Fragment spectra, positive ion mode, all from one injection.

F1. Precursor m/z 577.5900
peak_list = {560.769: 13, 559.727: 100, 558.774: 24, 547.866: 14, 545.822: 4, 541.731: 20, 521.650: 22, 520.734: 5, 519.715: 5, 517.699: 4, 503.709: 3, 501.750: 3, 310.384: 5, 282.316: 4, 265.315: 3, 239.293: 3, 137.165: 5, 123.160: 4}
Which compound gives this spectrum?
Ion formula probably C39H77O2+. A better scan would help confirm this. Retention 64.8 min.

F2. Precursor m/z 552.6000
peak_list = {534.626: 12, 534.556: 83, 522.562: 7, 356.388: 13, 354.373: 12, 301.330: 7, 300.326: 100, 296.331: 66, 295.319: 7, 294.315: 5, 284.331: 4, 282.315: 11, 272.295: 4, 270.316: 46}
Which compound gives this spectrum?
Reads as inorganic or metal-containing ion. A better scan would help confirm this. Retention 64.8 min.

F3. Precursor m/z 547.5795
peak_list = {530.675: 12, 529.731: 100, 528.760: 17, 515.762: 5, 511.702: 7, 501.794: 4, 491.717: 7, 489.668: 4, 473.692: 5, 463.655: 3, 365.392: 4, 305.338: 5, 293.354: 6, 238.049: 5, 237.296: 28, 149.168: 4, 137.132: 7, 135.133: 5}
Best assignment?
Ion formula probably C38H75O+. A better scan would help confirm this. Retention 64.8 min.

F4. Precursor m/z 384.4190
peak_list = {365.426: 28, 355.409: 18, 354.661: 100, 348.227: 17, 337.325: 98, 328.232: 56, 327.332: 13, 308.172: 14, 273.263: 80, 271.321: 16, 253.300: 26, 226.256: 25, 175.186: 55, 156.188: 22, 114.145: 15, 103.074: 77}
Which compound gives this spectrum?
Ion formula C25H54NO+; adduct and structure open. A better scan would help confirm this. Much of the strong signal is not assigned to this ion. Retention 64.9 min.

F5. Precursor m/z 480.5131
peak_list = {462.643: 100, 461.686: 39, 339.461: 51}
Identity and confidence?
Ion formula probably C32H66NO+. A better scan would help confirm this. Retention 64.9 min.

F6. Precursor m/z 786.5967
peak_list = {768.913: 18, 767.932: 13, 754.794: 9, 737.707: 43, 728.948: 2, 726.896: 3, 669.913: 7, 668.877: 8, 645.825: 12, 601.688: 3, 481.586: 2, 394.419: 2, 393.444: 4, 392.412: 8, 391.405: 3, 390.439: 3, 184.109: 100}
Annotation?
Ion formula probably C44H85NO8P+. A better scan would help confirm this. Retention 64.9 min.
Peak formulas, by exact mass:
184.109: C6H19NO3P+

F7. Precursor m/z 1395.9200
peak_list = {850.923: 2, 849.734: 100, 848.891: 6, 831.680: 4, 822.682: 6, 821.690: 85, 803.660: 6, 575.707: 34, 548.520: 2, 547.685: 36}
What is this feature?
Ion formula probably C75H138NaO17P2+. A better scan would help confirm this. Much of the strong signal is not assigned to this ion. Retention 65.0 min.

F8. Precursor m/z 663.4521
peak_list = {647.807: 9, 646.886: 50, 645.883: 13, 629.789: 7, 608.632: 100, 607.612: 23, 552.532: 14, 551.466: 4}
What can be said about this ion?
Ion formula C42H64O4P+; adduct and structure open. A better scan would help confirm this. Much of the strong signal is not assigned to this ion. Retention 65.0 min.

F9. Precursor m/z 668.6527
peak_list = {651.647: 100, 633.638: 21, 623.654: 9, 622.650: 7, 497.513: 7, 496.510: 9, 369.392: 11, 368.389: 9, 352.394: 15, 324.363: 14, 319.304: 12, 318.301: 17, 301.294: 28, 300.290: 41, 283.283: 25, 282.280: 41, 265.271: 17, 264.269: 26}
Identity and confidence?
Ion formula C42H86NO4+; adduct and structure open. Retention 65.0 min.

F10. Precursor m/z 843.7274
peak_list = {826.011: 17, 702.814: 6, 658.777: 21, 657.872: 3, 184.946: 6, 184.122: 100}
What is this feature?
Ion formula probably C49H100N2O6P+. A better scan would help confirm this. Retention 65.1 min.

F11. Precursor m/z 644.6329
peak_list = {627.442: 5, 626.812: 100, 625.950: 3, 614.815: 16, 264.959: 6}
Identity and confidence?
Ion formula C43H82NO2+; adduct and structure open. A better scan would help confirm this. Much of the strong signal is not assigned to this ion. Retention 65.1 min.

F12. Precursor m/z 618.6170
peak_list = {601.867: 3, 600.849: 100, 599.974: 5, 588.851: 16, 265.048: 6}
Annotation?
Ion formula C41H80NO2+; adduct and structure open. A better scan would help confirm this. Much of the strong signal is not assigned to this ion. Retention 65.1 min.

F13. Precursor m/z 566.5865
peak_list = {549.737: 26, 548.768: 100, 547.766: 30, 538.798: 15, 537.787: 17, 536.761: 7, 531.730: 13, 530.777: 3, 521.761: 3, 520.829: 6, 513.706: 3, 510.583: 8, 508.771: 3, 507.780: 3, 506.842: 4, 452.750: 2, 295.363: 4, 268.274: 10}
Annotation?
Ion formula C37H76NO2+; adduct and structure open. A better scan would help confirm this. Retention 65.1 min.

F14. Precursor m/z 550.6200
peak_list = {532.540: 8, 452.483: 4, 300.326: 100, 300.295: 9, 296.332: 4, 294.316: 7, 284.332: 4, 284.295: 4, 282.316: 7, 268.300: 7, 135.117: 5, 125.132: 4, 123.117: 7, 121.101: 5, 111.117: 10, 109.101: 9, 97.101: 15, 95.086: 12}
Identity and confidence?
Fragments with one fitting formula: 123.117 C9H15+, 111.117 C8H15+, 109.101 C8H13+, 97.101 C7H13+, 95.086 C7H11+. No confident formula. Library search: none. Retention 65.1 min.

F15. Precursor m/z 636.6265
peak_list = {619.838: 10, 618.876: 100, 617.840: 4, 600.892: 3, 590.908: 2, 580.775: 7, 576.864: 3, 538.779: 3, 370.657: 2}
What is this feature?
Ion formula probably C41H82NO3+. A better scan would help confirm this. Retention 65.2 min.

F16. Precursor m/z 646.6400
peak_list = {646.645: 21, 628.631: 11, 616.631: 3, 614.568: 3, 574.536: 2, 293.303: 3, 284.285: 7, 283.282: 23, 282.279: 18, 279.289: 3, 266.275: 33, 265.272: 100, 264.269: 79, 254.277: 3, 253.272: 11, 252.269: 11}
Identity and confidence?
Ion formula probably C43H82NO2+. What was isolated is the M+2 isotope of that ion. Retention 65.2 min.

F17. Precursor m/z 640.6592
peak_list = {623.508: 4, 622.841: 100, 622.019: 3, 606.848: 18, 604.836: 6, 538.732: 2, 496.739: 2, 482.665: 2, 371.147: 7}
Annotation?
Ion formula probably C41H86NO3+. A better scan would help confirm this. Much of the strong signal is not assigned to this ion. Retention 65.2 min.

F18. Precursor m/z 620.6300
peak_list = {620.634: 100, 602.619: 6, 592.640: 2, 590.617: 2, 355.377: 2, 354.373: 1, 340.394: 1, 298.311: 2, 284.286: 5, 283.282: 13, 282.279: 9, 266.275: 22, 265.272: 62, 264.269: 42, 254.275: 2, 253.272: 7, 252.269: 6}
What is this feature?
Reads as inorganic or metal-containing ion. A better scan would help confirm this. Retention 65.2 min.

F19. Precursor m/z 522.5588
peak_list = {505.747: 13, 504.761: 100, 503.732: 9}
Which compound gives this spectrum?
Ion formula C35H72NO+; adduct and structure open. A better scan would help confirm this. Retention 65.2 min.

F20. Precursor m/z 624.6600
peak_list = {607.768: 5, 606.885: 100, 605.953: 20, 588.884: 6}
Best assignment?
Reads as inorganic or metal-containing ion. A better scan would help confirm this. Retention 65.3 min.

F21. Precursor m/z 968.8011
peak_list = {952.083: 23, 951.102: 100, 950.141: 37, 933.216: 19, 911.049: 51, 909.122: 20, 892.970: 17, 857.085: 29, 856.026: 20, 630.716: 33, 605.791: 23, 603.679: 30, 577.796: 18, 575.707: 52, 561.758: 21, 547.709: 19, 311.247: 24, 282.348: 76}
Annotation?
Ion formula probably C57H111NO8P+. A better scan would help confirm this. Retention 65.3 min.

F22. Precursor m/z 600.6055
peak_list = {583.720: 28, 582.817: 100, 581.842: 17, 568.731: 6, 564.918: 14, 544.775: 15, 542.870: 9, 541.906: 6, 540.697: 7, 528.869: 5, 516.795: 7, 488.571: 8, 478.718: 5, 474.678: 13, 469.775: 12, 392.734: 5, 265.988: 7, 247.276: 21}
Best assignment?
Ion formula probably C41H78NO+. Another ion of the same compound would help confirm this. Retention 65.3 min.

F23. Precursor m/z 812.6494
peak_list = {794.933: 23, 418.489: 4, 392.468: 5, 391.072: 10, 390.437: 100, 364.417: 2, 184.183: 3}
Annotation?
Ion formula C47H91NO7P+; adduct and structure open. A better scan would help confirm this. Much of the strong signal is not assigned to this ion. Retention 65.3 min.

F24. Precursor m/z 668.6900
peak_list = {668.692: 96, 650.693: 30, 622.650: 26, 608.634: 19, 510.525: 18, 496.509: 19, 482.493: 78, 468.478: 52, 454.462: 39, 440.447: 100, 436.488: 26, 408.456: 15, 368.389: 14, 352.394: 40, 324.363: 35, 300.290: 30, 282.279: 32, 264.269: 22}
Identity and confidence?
Ion formula probably C43H90NO3+. Retention 65.4 min.
Peak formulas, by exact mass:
668.692: precursor
622.650: C41H84NO2+ (C2H6O lost)
608.634: C40H82NO2+ (C3H8O lost)
510.525: C33H68NO2+
496.509: C32H66NO2+
482.493: C31H64NO2+
468.478: C30H62NO2+
454.462: C29H60NO2+
440.447: C28H58NO2+
436.488: C30H62N+
408.456: C28H58N+
368.389: C24H50NO+
352.394: C24H50N+
324.363: C22H46N+
300.290: C18H38NO2+
282.279: C18H36NO+
264.269: C18H34N+

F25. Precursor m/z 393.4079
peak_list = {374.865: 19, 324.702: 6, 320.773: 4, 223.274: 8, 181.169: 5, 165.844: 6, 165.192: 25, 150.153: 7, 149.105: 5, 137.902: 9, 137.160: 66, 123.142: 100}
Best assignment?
Ion formula C27H53O+; adduct and structure open. A better scan would help confirm this. Much of the strong signal is not assigned to this ion. Retention 65.4 min.

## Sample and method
Species: Homo sapiens
Instrument: LTQ Orbitrap Velos
Time: 24 h
Treatment: mock infection
Method: lipidomics LC-MS/MS positive mode, HSS T3 column, LTQ Orbitrap Velos
Material: primary human airway epithelial cells
Dataset: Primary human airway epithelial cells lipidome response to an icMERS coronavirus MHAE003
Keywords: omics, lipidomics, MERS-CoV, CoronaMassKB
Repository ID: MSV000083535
